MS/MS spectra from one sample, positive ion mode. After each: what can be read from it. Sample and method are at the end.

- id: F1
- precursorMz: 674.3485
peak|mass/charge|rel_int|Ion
1|674.3497|999|C32H48N7O9+ precursor
2|70.0641|324|C4H8N+
3|217.1334|308|C13H17N2O+
4|120.0801|284|C8H10N+
5|226.1182|233|C10H16N3O3+
6|527.2827|162|
7|430.2309|135|C23H32N3O5+
8|245.1277|134|C14H17N2O2+
9|126.0545|62|C6H8NO2+
10|198.1234|61|C9H16N3O2+
11|323.1715|60|
12|315.1667|50|
13|115.0865|49|C5H11N2O+
14|195.1121|42|C10H15N2O2+
[M+H]+ of C32H47N7O9; probably CC(C)C(NC(=O)C(CO)NC(=O)C(CCC(N)=O)NC(=O)C1CCCN1C(=O)C1CCCN1C(=O)C(N)Cc1ccccc1)C(=O)O or a near isomer. Confidence 0.76. Elutes at 244 s.
Structure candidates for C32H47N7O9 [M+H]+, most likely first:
CC(C)C(NC(=O)C(CO)NC(=O)C(CCC(N)=O)NC(=O)C1CCCN1C(=O)C1CCCN1C(=O)C(N)Cc1ccccc1)C(=O)O 76%
none of these 24%

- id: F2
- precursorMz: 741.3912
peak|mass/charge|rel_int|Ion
1|741.3922|999|C36H53N8O9+ precursor
2|230.1134|569|
3|337.2238|376|
4|155.0811|238|C7H11N2O2+
5|183.1485|219|
6|365.2184|206|
7|484.2922|184|
8|70.0642|160|C4H8N+
9|217.1335|158|C13H17N2O+
10|252.1345|145|
11|120.0802|106|C8H10N+
12|245.1288|104|
13|302.1498|93|
14|211.1439|70|C11H19N2O2+
Likely formula C36H52N8O9 ([M+H]+, ion C36H53N8O9+). Confidence 0.86. Elutes at 244 s.
Structure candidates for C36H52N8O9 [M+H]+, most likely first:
CCC(C)C(NC(=O)C1CCCN1C(=O)CNC(=O)C1CCCN1C(=O)C(N)Cc1ccccc1)C(=O)N1CCCC1C(=O)NC(CC(N)=O)C(=O)O 47%
none of these 53%

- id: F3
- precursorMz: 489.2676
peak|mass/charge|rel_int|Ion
1|489.2711|999|C25H37N4O6+ precursor
2|245.1281|809|C14H17N2O2+
3|70.0642|539|C4H8N+
4|136.0751|351|C8H10NO+
5|233.1284|347|C13H17N2O2+
6|183.1489|215|
7|116.0701|205|C5H10NO2+
8|279.1339|204|C14H19N2O4+
9|374.2075|178|
10|211.1438|175|C11H19N2O2+
11|86.0957|127|C5H12N+
12|120.0802|124|C8H10N+
13|263.1391|81|C14H19N2O3+
14|376.1866|81|
Tentatively CC(C)CC(N)C(=O)N1CCCC1C(=O)NC(Cc1ccc(O)cc1)C(=O)N1CCCC1C(=O)O or a related isomer (C25H36N4O6, [M+H]+). Class: Polypeptides. Confidence 0.52. Elutes at 246 s.
Structure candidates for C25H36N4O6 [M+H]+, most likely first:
CC(C)CC(N)C(=O)N1CCCC1C(=O)NC(Cc1ccc(O)cc1)C(=O)N1CCCC1C(=O)O 11%
none of these 89%

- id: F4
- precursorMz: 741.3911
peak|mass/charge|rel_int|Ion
1|741.3922|999|C36H53N8O9+ precursor
2|230.1134|573|
3|337.2233|353|
4|155.0814|235|C7H11N2O2+
5|365.2185|202|
6|183.1490|200|
7|484.2914|185|
8|217.1332|160|C13H17N2O+
9|70.0641|149|C4H8N+
10|252.1345|132|
11|302.1496|93|
12|120.0800|89|C8H10N+
13|245.1282|84|C14H17N2O2+
14|211.1435|65|C11H19N2O2+
Likely formula C36H52N8O9 ([M+H]+, ion C36H53N8O9+). Confidence 0.86. Elutes at 246 s.
Structure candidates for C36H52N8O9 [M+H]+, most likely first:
CCC(C)C(NC(=O)C1CCCN1C(=O)CNC(=O)C1CCCN1C(=O)C(N)Cc1ccccc1)C(=O)N1CCCC1C(=O)NC(CC(N)=O)C(=O)O 47%
none of these 53%

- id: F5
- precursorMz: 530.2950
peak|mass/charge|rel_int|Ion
1|530.2976|999|C27H40N5O6+ precursor
2|70.0643|537|C4H8N+
3|229.1547|519|C11H21N2O3+
4|155.0812|311|C7H11N2O2+
5|120.0803|258|C8H10N+
6|127.0861|237|C6H11N2O+
7|286.1758|171|
8|245.1284|115|C14H17N2O2+
9|86.0959|98|C5H12N+
10|183.1486|86|
11|383.2279|54|C18H31N4O5+
12|110.0710|42|C5H8N3+
Tentatively CCC(C)C(NC(=O)C1CCCN1C(=O)CNC(=O)C1CCCN1C(=O)C(N)Cc1ccccc1)C(=O)O or a related isomer (C27H39N5O6, [M+H]+). Confidence 0.53. Elutes at 246 s.
Structure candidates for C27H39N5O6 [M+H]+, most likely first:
CCC(C)C(NC(=O)C1CCCN1C(=O)CNC(=O)C1CCCN1C(=O)C(N)Cc1ccccc1)C(=O)O 40%
CC(C)CC(NC(=O)C1CCCN1C(=O)CNC(=O)C1CCCN1C(=O)C(N)Cc1ccccc1)C(=O)O (in silico) 4%
none of these 56%

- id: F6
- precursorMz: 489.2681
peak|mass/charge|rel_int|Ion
1|489.2710|999|C25H37N4O6+ precursor
2|70.0641|452|C4H8N+
3|136.0751|350|C8H10NO+
4|233.1282|350|C13H17N2O2+
5|245.1283|301|C14H17N2O2+
6|279.1336|202|C14H19N2O4+
7|116.0700|198|C5H10NO2+
8|374.2074|182|
9|183.1490|174|
10|211.1440|172|C11H19N2O2+
11|86.0956|126|C5H12N+
12|261.1238|72|C17H15N3+•
13|376.1867|72|
14|120.0801|63|C8H10N+
Tentatively CC(C)CC(N)C(=O)N1CCCC1C(=O)NC(Cc1ccc(O)cc1)C(=O)N1CCCC1C(=O)O or a related isomer (C25H36N4O6, [M+H]+). Class: Polypeptides. Confidence 0.52. Elutes at 247 s.
Structure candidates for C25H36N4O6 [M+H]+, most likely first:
CC(C)CC(N)C(=O)N1CCCC1C(=O)NC(Cc1ccc(O)cc1)C(=O)N1CCCC1C(=O)O 11%
none of these 89%

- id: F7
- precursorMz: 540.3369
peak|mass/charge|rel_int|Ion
1|540.3391|999|C26H46N5O7+ precursor
2|211.1439|488|C11H19N2O2+
3|70.0641|455|C4H8N+
4|183.1488|446|
5|86.0956|271|C5H12N+
6|427.2555|255|
7|330.2018|221|
8|126.0543|128|C6H8NO2+
9|98.0597|105|C5H8NO+
10|233.1492|70|C10H21N2O4+
11|308.1964|69|
12|226.1180|27|C10H16N3O3+
13|129.1016|20|C6H13N2O+
Tentatively CCC(C)C(N)C(=O)N1CCCC1C(=O)N1CCCC1C(=O)NC(CC(C)C)C(=O)NC(C(=O)O)C(C)O or a related isomer (C26H45N5O7, [M+H]+). Class: Polypeptides. Confidence 0.52. Elutes at 248 s.
Structure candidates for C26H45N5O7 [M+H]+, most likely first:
CCC(C)C(N)C(=O)N1CCCC1C(=O)N1CCCC1C(=O)NC(CC(C)C)C(=O)NC(C(=O)O)C(C)O 28%
CCC(C)C(N)C(=O)N1CCCC1C(=O)N1CCCC1C(=O)NC(C(=O)NC(C(=O)O)C(C)O)C(C)CC (in silico) 3%
CC(C)CC(N)C(=O)N1CCCC1C(=O)N1CCCC1C(=O)NC(CC(C)C)C(=O)NC(C(=O)O)C(C)O (in silico) 3%
none of these 66%

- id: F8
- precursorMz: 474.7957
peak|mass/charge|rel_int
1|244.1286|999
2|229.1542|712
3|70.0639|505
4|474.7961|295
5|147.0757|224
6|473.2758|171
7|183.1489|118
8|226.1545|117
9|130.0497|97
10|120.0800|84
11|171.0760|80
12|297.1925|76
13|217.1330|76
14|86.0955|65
Small ions: 147.0757 C5H11N2O3+, 130.0497 C5H8NO3+, 120.0800 C8H10N+, 86.0955 C5H12N+, 70.0639 C4H8N+. Formula: undetermined. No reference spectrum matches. Elutes at 249 s.

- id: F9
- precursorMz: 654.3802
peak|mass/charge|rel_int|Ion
1|654.3817|999|C30H52N7O9+ precursor
2|183.1486|548|
3|211.1434|504|C11H19N2O2+
4|70.0641|328|C4H8N+
5|330.2017|181|
6|86.0957|166|C5H12N+
7|229.1544|146|C11H21N2O3+
8|245.1142|131|C11H13N6O+
9|309.1538|103|
10|652.4017|75|
11|213.1051|63|
12|422.2399|57|C20H32N5O5+
13|167.0813|51|C8H11N2O2+
14|394.2444|39|
Ion formula probably C30H52N7O9+. Confidence 0.51. Elutes at 249 s.
Structure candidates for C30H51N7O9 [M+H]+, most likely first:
CC(C)CC(NC(=O)C1CCCN1C(=O)C1CCCN1C(=O)C(CC(C)C)NC(=O)C(N)CC(N)=O)C(=O)NC(C(=O)O)C(C)O 16%
CCC(C)C(NC(=O)C(N)CC(N)=O)C(=O)N1CCCC1C(=O)N1CCCC1C(=O)NC(CC(C)C)C(=O)NC(C(=O)O)C(C)O 6%
CC(C)CC(N)C(=O)N1CCCC1C(=O)N1CCCC1C(=O)NCC(=O)NC(CO)C(=O)NC(CC(C)C)C(=O)NC(C)C(=O)O 6%
none of these 72%

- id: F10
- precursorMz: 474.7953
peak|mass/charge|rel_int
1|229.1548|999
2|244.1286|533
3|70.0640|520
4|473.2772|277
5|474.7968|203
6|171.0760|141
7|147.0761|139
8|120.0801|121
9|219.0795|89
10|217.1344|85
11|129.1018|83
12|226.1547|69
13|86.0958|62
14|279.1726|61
Small ions: 129.1018 C6H13N2O+, 120.0801 C8H10N+, 86.0958 C5H12N+, 70.0640 C4H8N+. Formula: undetermined. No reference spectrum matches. Elutes at 250 s.

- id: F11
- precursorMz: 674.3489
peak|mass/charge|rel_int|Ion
1|674.3504|999|C32H48N7O9+ precursor
2|70.0643|333|C4H8N+
3|217.1333|296|C13H17N2O+
4|120.0802|295|C8H10N+
5|226.1187|246|
6|527.2820|171|
7|245.1282|159|C14H17N2O2+
8|430.2294|113|
9|323.1712|80|
10|198.1243|63|
11|126.0546|63|C6H8NO2+
12|315.1663|54|
13|115.0857|40|C5H11N2O+
14|101.0705|40|C4H9N2O+
[M+H]+ of C32H47N7O9; probably CC(C)C(NC(=O)C(CO)NC(=O)C(CCC(N)=O)NC(=O)C1CCCN1C(=O)C1CCCN1C(=O)C(N)Cc1ccccc1)C(=O)O or a near isomer. Class: Polypeptides. Confidence 0.76. Elutes at 256 s.
Structure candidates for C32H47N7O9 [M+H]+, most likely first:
CC(C)C(NC(=O)C(CO)NC(=O)C(CCC(N)=O)NC(=O)C1CCCN1C(=O)C1CCCN1C(=O)C(N)Cc1ccccc1)C(=O)O 76%
none of these 24%

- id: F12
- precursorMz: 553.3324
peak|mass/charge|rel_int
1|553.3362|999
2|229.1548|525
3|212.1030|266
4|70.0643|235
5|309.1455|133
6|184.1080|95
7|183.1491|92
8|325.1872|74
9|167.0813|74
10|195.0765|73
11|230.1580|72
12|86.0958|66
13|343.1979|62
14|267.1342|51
Small ions: 86.0958 C5H12N+, 70.0643 C4H8N+. Formula: undetermined. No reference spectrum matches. Elutes at 257 s.

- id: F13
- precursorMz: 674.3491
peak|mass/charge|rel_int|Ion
1|674.3513|999|C32H48N7O9+ precursor
2|70.0643|340|C4H8N+
3|217.1335|330|C13H17N2O+
4|120.0802|322|C8H10N+
5|226.1191|241|
6|527.2841|160|C28H39N4O6+
7|245.1289|155|
8|430.2309|113|C23H32N3O5+
9|323.1710|78|
10|198.1237|73|
11|126.0544|73|C6H8NO2+
12|313.1514|56|
13|98.0597|47|C5H8NO+
14|115.0864|43|C5H11N2O+
[M+H]+ of C32H47N7O9; probably CC(C)C(NC(=O)C(CO)NC(=O)C(CCC(N)=O)NC(=O)C1CCCN1C(=O)C1CCCN1C(=O)C(N)Cc1ccccc1)C(=O)O or a near isomer. Class: Polypeptides. Confidence 0.76. Elutes at 257 s.
Structure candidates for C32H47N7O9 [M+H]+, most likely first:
CC(C)C(NC(=O)C(CO)NC(=O)C(CCC(N)=O)NC(=O)C1CCCN1C(=O)C1CCCN1C(=O)C(N)Cc1ccccc1)C(=O)O 76%
none of these 24%

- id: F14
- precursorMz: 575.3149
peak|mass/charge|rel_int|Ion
1|575.3168|999|C26H44N6NaO7+ precursor
2|462.2328|401|
3|365.1796|158|
4|319.1738|154|
5|110.0709|129|C5H8N3+
6|223.1551|127|C11H19N4O+
7|347.1699|119|C17H23N4O4+
8|183.1491|116|
9|70.0643|115|C4H8N+
10|251.1507|67|C15H20N2Na+
11|120.0811|40|C8H10N+
Likely formula C26H44N6O7 ([M+Na]+, ion C26H44N6NaO7+). Confidence 0.76. Elutes at 257 s.

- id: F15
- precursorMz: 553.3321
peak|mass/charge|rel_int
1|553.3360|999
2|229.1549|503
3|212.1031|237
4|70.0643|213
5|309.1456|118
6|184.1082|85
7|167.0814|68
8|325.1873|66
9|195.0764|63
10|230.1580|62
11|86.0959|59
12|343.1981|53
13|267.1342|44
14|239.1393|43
Small ions: 86.0959 C5H12N+, 70.0643 C4H8N+. Formula: undetermined. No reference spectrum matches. Elutes at 258 s.

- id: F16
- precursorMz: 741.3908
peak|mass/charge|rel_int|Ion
1|741.3934|999|C36H53N8O9+ precursor
2|230.1136|602|
3|337.2236|387|
4|155.0810|228|C7H11N2O2+
5|365.2188|225|
6|183.1490|203|
7|484.2927|193|
8|70.0641|159|C4H8N+
9|217.1338|154|C13H17N2O+
10|252.1346|143|
11|302.1500|96|
12|120.0800|92|C8H10N+
13|245.1288|91|
14|240.1707|72|
Likely formula C36H52N8O9 ([M+H]+, ion C36H53N8O9+). Confidence 0.87. Elutes at 258 s.
Structure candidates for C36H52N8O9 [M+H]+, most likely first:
CCC(C)C(NC(=O)C1CCCN1C(=O)CNC(=O)C1CCCN1C(=O)C(N)Cc1ccccc1)C(=O)N1CCCC1C(=O)NC(CC(N)=O)C(=O)O 47%
none of these 53%

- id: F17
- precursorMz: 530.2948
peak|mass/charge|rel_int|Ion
1|530.2980|999|C27H40N5O6+ precursor
2|229.1549|602|C11H21N2O3+
3|70.0642|572|C4H8N+
4|155.0813|358|C7H11N2O2+
5|120.0807|357|C8H10N+
6|127.0862|226|C6H11N2O+
7|286.1763|166|
8|217.1339|106|
9|245.1284|100|C14H17N2O2+
10|183.1492|87|
11|86.0958|85|C5H12N+
12|383.2300|46|C23H31N2O3+
13|263.1393|37|C14H19N2O3+
14|211.1448|35|
Tentatively CCC(C)C(NC(=O)C1CCCN1C(=O)CNC(=O)C1CCCN1C(=O)C(N)Cc1ccccc1)C(=O)O or a related isomer (C27H39N5O6, [M+H]+). Class: Polypeptides. Confidence 0.53. Elutes at 258 s.
Structure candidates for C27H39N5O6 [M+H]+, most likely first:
CCC(C)C(NC(=O)C1CCCN1C(=O)CNC(=O)C1CCCN1C(=O)C(N)Cc1ccccc1)C(=O)O 40%
CC(C)CC(NC(=O)C1CCCN1C(=O)CNC(=O)C1CCCN1C(=O)C(N)Cc1ccccc1)C(=O)O (in silico) 4%
none of these 56%

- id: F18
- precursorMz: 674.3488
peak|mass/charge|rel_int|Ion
1|674.3516|999|C32H48N7O9+ precursor
2|70.0643|355|C4H8N+
3|217.1334|321|C13H17N2O+
4|120.0806|298|C8H10N+
5|226.1191|237|
6|245.1288|161|
7|527.2845|160|C28H39N4O6+
8|430.2296|121|
9|323.1724|71|
10|198.1242|64|
11|126.0548|56|C6H8NO2+
12|315.1678|53|C18H23N2O3+
13|313.1509|49|
14|98.0596|47|C5H8NO+
[M+H]+ of C32H47N7O9; probably CC(C)C(NC(=O)C(CO)NC(=O)C(CCC(N)=O)NC(=O)C1CCCN1C(=O)C1CCCN1C(=O)C(N)Cc1ccccc1)C(=O)O or a near isomer. Class: Polypeptides. Confidence 0.76. Elutes at 258 s.
Structure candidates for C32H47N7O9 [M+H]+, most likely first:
CC(C)C(NC(=O)C(CO)NC(=O)C(CCC(N)=O)NC(=O)C1CCCN1C(=O)C1CCCN1C(=O)C(N)Cc1ccccc1)C(=O)O 76%
none of these 24%

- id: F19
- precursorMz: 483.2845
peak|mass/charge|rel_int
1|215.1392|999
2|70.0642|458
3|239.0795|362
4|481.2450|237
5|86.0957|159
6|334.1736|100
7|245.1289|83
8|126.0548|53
Small ions: 126.0548 C6H8NO2+, 86.0957 C5H12N+, 70.0642 C4H8N+. Formula: undetermined. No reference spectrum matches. Elutes at 259 s.

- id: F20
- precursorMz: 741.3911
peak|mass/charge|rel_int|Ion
1|741.3925|999|C36H53N8O9+ precursor
2|230.1131|773|
3|337.2235|504|
4|155.0811|322|C7H11N2O2+
5|365.2184|286|
6|484.2923|265|
7|183.1487|234|
8|70.0642|212|C4H8N+
9|217.1334|190|C13H17N2O+
10|252.1344|177|
11|302.1502|132|
12|245.1284|117|C14H17N2O2+
13|120.0802|108|C8H10N+
14|240.1703|100|C12H22N3O2+
Likely formula C36H52N8O9 ([M+H]+, ion C36H53N8O9+). Confidence 0.87. Elutes at 259 s.
Structure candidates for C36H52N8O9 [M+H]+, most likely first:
CCC(C)C(NC(=O)C1CCCN1C(=O)CNC(=O)C1CCCN1C(=O)C(N)Cc1ccccc1)C(=O)N1CCCC1C(=O)NC(CC(N)=O)C(=O)O 47%
none of these 53%

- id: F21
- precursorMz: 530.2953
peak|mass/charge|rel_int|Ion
1|530.2975|999|C27H40N5O6+ precursor
2|229.1543|520|C11H21N2O3+
3|70.0641|497|C4H8N+
4|155.0811|339|C7H11N2O2+
5|120.0801|331|C8H10N+
6|127.0860|242|C6H11N2O+
7|286.1759|179|
8|245.1292|97|
9|86.0954|79|C5H12N+
10|183.1481|66|
11|383.2297|55|C23H31N2O3+
12|110.0708|52|C5H8N3+
13|409.2491|44|
14|211.1434|41|C11H19N2O2+
Tentatively CCC(C)C(NC(=O)C1CCCN1C(=O)CNC(=O)C1CCCN1C(=O)C(N)Cc1ccccc1)C(=O)O or a related isomer (C27H39N5O6, [M+H]+). Class: Polypeptides. Confidence 0.53. Elutes at 260 s.
Structure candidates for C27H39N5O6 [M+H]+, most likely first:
CCC(C)C(NC(=O)C1CCCN1C(=O)CNC(=O)C1CCCN1C(=O)C(N)Cc1ccccc1)C(=O)O 40%
CC(C)CC(NC(=O)C1CCCN1C(=O)CNC(=O)C1CCCN1C(=O)C(N)Cc1ccccc1)C(=O)O (in silico) 4%
none of these 56%

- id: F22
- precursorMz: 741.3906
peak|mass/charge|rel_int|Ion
1|741.3912|999|C36H53N8O9+ precursor
2|230.1127|617|
3|337.2228|419|C17H29N4O3+
4|155.0807|242|C7H11N2O2+
5|365.2176|227|
6|484.2916|215|
7|183.1485|203|
8|70.0639|174|C4H8N+
9|217.1327|153|C13H17N2O+
10|252.1333|146|C12H18N3O3+
11|245.1277|100|C14H17N2O2+
12|302.1493|98|C16H20N3O3+
13|240.1702|89|C12H22N3O2+
14|120.0799|86|C8H10N+
Likely formula C36H52N8O9 ([M+H]+, ion C36H53N8O9+). Confidence 0.87. Elutes at 261 s.
Structure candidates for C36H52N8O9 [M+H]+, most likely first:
CCC(C)C(NC(=O)C1CCCN1C(=O)CNC(=O)C1CCCN1C(=O)C(N)Cc1ccccc1)C(=O)N1CCCC1C(=O)NC(CC(N)=O)C(=O)O 47%
none of these 53%

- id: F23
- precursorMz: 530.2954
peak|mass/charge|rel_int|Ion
1|530.2964|999|C27H40N5O6+ precursor
2|229.1543|572|C11H21N2O3+
3|70.0640|526|C4H8N+
4|155.0808|397|C7H11N2O2+
5|120.0800|280|C8H10N+
6|127.0860|246|C6H11N2O+
7|286.1749|174|C13H24N3O4+
8|183.1484|95|
9|245.1277|90|C14H17N2O2+
10|86.0955|84|C5H12N+
11|383.2306|56|C23H31N2O3+
12|110.0703|40|C5H8N3+
13|409.2481|31|C25H33N2O3+
14|302.1483|26|C16H20N3O3+
Tentatively CCC(C)C(NC(=O)C1CCCN1C(=O)CNC(=O)C1CCCN1C(=O)C(N)Cc1ccccc1)C(=O)O or a related isomer (C27H39N5O6, [M+H]+). Confidence 0.53. Elutes at 261 s.
Structure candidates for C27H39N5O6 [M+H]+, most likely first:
CCC(C)C(NC(=O)C1CCCN1C(=O)CNC(=O)C1CCCN1C(=O)C(N)Cc1ccccc1)C(=O)O 40%
CC(C)CC(NC(=O)C1CCCN1C(=O)CNC(=O)C1CCCN1C(=O)C(N)Cc1ccccc1)C(=O)O (in silico) 4%
none of these 56%

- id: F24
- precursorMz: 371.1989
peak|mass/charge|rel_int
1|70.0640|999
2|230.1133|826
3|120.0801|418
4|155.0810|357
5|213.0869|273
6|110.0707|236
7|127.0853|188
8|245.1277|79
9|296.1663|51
Small ions: 120.0801 C8H10N+, 70.0640 C4H8N+. Formula: undetermined. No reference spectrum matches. Elutes at 263 s.

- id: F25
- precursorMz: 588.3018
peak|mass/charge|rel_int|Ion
1|588.3016|999|C29H42N5O8+ precursor
2|169.1327|745|C9H17N2O+
3|263.1407|567|C19H19O+
4|70.0640|466|C4H8N+
5|197.1276|336|C10H17N2O2+
6|183.1483|255|
7|326.1702|209|C15H24N3O5+
8|181.0964|147|C9H13N2O2+
9|211.1435|134|C11H19N2O2+
10|120.0798|116|C8H10N+
11|166.0857|114|C9H12NO2+
12|209.0913|110|C10H13N2O3+
13|235.1546|110|C12H19N4O+
14|122.0703|89|C6H8N3+
Tentatively CC(C)C(NC(=O)C1CCCN1)C(=O)NC(CCC(=O)O)C(=O)N1CCCC1C(=O)NC(Cc1ccccc1)C(=O)O or a related isomer (C29H41N5O8, [M+H]+). Confidence 0.50. Elutes at 264 s.
Structure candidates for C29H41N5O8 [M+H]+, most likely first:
CC(C)C(NC(=O)C1CCCN1)C(=O)NC(CCC(=O)O)C(=O)N1CCCC1C(=O)NC(Cc1ccccc1)C(=O)O 50%
none of these 50%

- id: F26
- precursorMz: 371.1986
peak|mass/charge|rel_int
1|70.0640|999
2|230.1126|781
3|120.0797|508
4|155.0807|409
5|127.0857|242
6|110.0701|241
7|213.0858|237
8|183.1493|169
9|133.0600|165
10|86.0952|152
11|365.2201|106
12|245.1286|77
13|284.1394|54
Small ions: 120.0797 C8H10N+, 110.0701 C5H8N3+, 86.0952 C5H12N+, 70.0640 C4H8N+. Tentative formulas, best first: C18H31N2O4S+, score 0.19. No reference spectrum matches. Elutes at 264 s.

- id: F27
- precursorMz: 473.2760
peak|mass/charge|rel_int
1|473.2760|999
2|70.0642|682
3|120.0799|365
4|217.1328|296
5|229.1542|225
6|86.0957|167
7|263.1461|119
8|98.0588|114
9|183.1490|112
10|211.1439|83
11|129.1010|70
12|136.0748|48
Small ions: 120.0799 C8H10N+, 86.0957 C5H12N+, 70.0642 C4H8N+. Formula: undetermined. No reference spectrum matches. Elutes at 266 s.

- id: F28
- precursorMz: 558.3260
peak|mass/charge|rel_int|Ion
1|360.1915|999|
2|263.1391|576|C14H19N2O3+
3|70.0641|327|C4H8N+
4|558.3268|99|C29H44N5O6+ precursor
5|171.1482|64|C9H19N2O+
6|126.0541|59|C6H8NO2+
7|98.0593|47|C5H8NO+
8|72.0796|46|C4H10N+
9|211.1437|44|C11H19N2O2+
10|439.2888|44|C22H39N4O5+
11|217.1330|40|
12|167.1182|27|
Tentatively CC(C)C(N)C(=O)NC(C(=O)N1CCCC1C(=O)N1CCCC1C(=O)NC(Cc1ccccc1)C(=O)O)C(C)C or a related isomer (C29H43N5O6, [M+H]+). Confidence 0.53. Elutes at 267 s.
Structure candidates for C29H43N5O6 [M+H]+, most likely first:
CC(C)C(N)C(=O)NC(C(=O)N1CCCC1C(=O)N1CCCC1C(=O)NC(Cc1ccccc1)C(=O)O)C(C)C 46%
none of these 54%

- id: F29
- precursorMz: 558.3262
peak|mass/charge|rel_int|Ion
1|360.1913|999|
2|263.1389|564|C14H19N2O3+
3|70.0643|296|C4H8N+
4|558.3275|99|C29H44N5O6+ precursor
5|126.0545|69|C6H8NO2+
6|183.1486|54|
7|72.0794|47|C4H10N+
8|86.0960|43|C5H12N+
9|211.1443|41|C11H19N2O2+
10|439.2917|40|
11|195.1117|21|
Tentatively CC(C)C(N)C(=O)NC(C(=O)N1CCCC1C(=O)N1CCCC1C(=O)NC(Cc1ccccc1)C(=O)O)C(C)C or a related isomer (C29H43N5O6, [M+H]+). Class: Polypeptides. Confidence 0.53. Elutes at 268 s.
Structure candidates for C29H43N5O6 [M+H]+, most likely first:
CC(C)C(N)C(=O)NC(C(=O)N1CCCC1C(=O)N1CCCC1C(=O)NC(Cc1ccccc1)C(=O)O)C(C)C 45%
none of these 55%

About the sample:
Sample origin: Burkholderia multivorans
Instrument: impact II
This injection: extract: solid-phase extraction; strain: ATCC17616; time: 24 h; medium: LB
Data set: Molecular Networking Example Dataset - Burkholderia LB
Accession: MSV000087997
